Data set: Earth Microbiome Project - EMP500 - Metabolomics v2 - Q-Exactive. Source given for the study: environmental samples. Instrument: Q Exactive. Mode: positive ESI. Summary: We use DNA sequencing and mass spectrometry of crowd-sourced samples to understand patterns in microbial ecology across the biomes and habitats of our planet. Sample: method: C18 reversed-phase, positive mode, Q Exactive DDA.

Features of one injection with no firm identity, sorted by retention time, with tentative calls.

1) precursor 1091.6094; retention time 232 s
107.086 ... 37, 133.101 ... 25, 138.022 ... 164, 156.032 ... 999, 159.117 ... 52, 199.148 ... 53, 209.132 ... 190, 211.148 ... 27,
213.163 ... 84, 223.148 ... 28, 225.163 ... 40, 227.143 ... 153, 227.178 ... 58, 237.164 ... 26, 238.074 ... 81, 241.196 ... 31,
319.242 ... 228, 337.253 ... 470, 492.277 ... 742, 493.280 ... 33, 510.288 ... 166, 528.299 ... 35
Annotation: Ion formula probably C54H95N2O16S2+. Another ion of the same compound would help confirm this. Estimated probability 0.72.
Peak assignments: m/z 138.022 C3H8NO3S+; m/z 156.032 C3H10NO4S+; m/z 159.117 C12H15+; m/z 199.148 C15H19+; m/z 213.163 C16H21+; m/z 227.143 C16H19O+; m/z 238.074 C8H16NO5S+; m/z 492.277 C27H42NO5S+; m/z 510.288 C27H44NO6S+

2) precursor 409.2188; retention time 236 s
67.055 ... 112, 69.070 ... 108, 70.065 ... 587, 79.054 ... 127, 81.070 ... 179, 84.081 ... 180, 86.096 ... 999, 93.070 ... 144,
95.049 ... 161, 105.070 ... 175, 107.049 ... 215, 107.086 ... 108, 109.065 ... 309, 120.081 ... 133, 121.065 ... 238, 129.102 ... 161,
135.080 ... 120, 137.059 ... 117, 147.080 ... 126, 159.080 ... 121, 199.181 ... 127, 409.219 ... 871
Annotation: Formula candidates: C17H33N2O9+ (score 0.26, explains 100%). By mass alone: 135.080 C9H11O+, 129.102 C6H13N2O+, 121.065 C8H9O+, 120.081 C8H10N+, 109.065 C7H9O+, 107.086 C8H11+, 107.049 C7H7O+, 105.070 C8H9+, 95.049 C6H7O+, 93.070 C7H9+, 86.096 C5H12N+, 84.081 C5H10N+, 81.070 C6H9+, 79.054 C6H7+, 70.065 C4H8N+, 69.070 C5H9+, 67.055 C5H7+.

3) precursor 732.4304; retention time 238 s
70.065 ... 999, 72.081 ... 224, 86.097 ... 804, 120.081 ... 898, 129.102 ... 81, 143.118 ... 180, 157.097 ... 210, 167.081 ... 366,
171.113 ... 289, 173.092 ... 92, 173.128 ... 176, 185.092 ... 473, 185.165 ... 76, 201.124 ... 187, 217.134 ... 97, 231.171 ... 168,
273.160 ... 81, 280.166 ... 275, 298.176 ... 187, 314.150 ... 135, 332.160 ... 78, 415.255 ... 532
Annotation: Ion C36H58N7O9+, likely [M+H]+ of C36H57N7O9; structure open. A better scan would help confirm this. Estimated probability 0.88.
Peak assignments: m/z 70.065 C4H8N+; m/z 72.081 C4H10N+; m/z 86.097 C5H12N+; m/z 120.081 C8H10N+; m/z 129.102 C6H13N2O+; m/z 143.118 C7H15N2O+; m/z 157.097 C7H13N2O2+; m/z 167.081 C8H11N2O2+; m/z 171.113 C8H15N2O2+; m/z 173.092 C7H13N2O3+; m/z 173.128 C8H17N2O2+; m/z 185.092 C8H13N2O3+; m/z 185.165 C10H21N2O+; m/z 201.124 C9H17N2O3+; m/z 217.134 C13H17N2O+; m/z 231.171 C11H23N2O3+; m/z 273.160 C16H21N2O2+; m/z 280.166 C14H22N3O3+; m/z 298.176 C14H24N3O4+; m/z 314.150 C17H20N3O3+; m/z 332.160 C17H22N3O4+; m/z 415.255 C19H35N4O6+

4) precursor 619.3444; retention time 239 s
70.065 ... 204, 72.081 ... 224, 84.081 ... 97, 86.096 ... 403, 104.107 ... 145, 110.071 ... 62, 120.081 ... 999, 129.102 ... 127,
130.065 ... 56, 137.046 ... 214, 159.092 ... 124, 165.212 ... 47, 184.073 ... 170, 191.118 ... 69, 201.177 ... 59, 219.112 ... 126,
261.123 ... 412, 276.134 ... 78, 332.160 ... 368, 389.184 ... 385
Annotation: Ion formula probably C30H47N6O8+. The call may need more than this one scan. Estimated probability 0.69.
Peak assignments: m/z 70.065 C4H8N+; m/z 72.081 C4H10N+; m/z 84.081 C5H10N+; m/z 86.096 C5H12N+; m/z 104.107 C5H14NO+; m/z 110.071 C5H8N3+; m/z 120.081 C8H10N+; m/z 129.102 C6H13N2O+; m/z 130.065 C9H8N+; m/z 137.046 C5H5N4O+; m/z 159.092 C10H11N2+; m/z 184.073 C9H12O4+•; m/z 191.118 C11H15N2O+; m/z 219.112 C12H15N2O2+; m/z 261.123 C14H17N2O3+; m/z 276.134 C14H18N3O3+; m/z 332.160 C17H22N3O4+; m/z 389.184 C21H27NO6+•

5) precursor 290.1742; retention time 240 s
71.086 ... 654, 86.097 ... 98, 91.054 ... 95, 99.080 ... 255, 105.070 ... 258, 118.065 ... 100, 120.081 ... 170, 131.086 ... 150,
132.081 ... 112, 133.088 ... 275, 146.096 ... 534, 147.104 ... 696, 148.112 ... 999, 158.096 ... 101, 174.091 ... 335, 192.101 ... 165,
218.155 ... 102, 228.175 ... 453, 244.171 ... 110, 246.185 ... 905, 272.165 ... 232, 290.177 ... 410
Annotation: Mass differences fit CO2 to 246.185. By mass alone: 158.096 C11H12N+, 148.112 C10H14N+, 146.096 C10H12N+, 132.081 C9H10N+, 120.081 C8H10N+, 118.065 C8H8N+, 105.070 C8H9+, 99.080 C6H11O+, 91.054 C7H7+, 86.097 C5H12N+, 71.086 C5H11+.

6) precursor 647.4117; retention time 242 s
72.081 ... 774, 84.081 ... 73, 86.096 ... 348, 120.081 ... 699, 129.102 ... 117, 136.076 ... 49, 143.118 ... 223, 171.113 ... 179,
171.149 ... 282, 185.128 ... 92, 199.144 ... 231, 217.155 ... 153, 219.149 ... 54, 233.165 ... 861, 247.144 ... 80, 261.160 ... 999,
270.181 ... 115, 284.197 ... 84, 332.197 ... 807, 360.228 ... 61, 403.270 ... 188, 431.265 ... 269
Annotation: By mass alone: 171.149 C9H19N2O+, 171.113 C8H15N2O2+, 143.118 C7H15N2O+, 129.102 C6H13N2O+, 120.081 C8H10N+, 86.096 C5H12N+, 84.081 C5H10N+, 72.081 C4H10N+.

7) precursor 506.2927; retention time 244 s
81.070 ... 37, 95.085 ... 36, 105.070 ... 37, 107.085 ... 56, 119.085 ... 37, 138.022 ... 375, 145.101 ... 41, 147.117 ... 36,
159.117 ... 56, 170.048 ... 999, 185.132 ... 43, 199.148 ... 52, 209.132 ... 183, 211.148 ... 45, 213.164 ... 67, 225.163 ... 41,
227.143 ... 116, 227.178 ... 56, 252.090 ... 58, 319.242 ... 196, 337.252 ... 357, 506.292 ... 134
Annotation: Ion formula probably C28H44NO5S+. A better scan would help confirm this. Estimated probability 0.61.
Peak assignments: m/z 107.085 C8H11+; m/z 138.022 C3H8NO3S+; m/z 159.117 C12H15+; m/z 170.048 C4H12NO4S+; m/z 185.132 C14H17+; m/z 199.148 C15H19+; m/z 209.132 C16H17+; m/z 211.148 C16H19+; m/z 213.164 C16H21+; m/z 225.163 C17H21+; m/z 227.143 C16H19O+; m/z 252.090 C9H18NO5S+; m/z 319.242 C24H31+; m/z 337.252 C24H33O+; m/z 506.292 C28H44NO5S+ precursor

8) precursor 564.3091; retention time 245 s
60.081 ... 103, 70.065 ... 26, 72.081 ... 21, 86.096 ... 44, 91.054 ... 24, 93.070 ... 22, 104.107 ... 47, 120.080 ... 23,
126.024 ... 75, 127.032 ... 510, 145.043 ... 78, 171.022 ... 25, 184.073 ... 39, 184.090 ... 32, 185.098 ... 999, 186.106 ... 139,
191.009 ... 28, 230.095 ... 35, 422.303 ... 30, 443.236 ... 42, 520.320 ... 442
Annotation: Mass differences fit CO2 to 520.320. By mass alone: 60.081 C3H10N+.
